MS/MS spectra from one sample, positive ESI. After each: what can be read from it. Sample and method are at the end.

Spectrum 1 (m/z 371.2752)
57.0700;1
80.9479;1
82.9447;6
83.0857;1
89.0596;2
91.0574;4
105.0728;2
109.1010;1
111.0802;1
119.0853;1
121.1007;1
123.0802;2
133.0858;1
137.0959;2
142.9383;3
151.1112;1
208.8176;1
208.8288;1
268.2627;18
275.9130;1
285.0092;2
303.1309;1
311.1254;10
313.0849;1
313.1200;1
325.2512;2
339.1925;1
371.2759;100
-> Small ions: 137.0959 C9H13O+, 123.0802 C8H11O+, 109.1010 C8H13+, 89.0596 C4H9O2+. Eluted at 19.9 min.

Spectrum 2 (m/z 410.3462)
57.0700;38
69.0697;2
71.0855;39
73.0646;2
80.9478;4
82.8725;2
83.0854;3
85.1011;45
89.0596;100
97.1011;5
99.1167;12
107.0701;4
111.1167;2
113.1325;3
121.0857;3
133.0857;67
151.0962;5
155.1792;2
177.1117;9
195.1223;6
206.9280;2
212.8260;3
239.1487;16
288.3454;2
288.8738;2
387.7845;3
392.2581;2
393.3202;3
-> [M+NH4]+ of C21H44O6; a weak lead is 2-[2-[2-[2-(2-undecoxyethoxy)ethoxy]ethoxy]ethoxy]ethanol, CCCCCCCCCCCOCCOCCOCCOCCOCCO or something close to it. Eluted at 19.9 min.
Candidates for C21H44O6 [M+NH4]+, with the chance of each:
  0.56 2-[2-[2-[2-(2-undecoxyethoxy)ethoxy]ethoxy]ethoxy]ethanol, CCCCCCCCCCCOCCOCCOCCOCCOCCO
  0.06 CC(C)CCCCCCCCOCCOCCOCCOCCOCCO
  0.05 CCCCCCCC(C)CCOCCOCCOCCOCCOCCO
  0.05 CCC(C)CCCCCCCOCCOCCOCCOCCOCCO
  0.28 not listed
Fragment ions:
  m/z 57.0700 C4H9+
  m/z 71.0855 C5H11+
  m/z 85.1011 C6H13+
  m/z 97.1011 C7H13+
  m/z 99.1167 C7H15+
  m/z 151.0962 C6H15O4+
  m/z 195.1223 C8H19O5+
  m/z 239.1487 C10H23O6+

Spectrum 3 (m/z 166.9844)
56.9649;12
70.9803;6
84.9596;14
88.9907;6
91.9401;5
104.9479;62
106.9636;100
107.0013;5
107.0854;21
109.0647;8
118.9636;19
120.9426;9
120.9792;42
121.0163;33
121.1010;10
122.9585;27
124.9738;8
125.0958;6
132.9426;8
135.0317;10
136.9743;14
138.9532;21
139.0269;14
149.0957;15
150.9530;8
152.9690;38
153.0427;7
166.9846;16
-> Reads as inorganic or metal-containing ion. Eluted at 19.9 min.

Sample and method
Instrument: Q Exactive HF
Method: LC-HRMS Q Exactive HF, positive mode
Material: river surface water
Setting: river, Luxembourg monitoring
Extract: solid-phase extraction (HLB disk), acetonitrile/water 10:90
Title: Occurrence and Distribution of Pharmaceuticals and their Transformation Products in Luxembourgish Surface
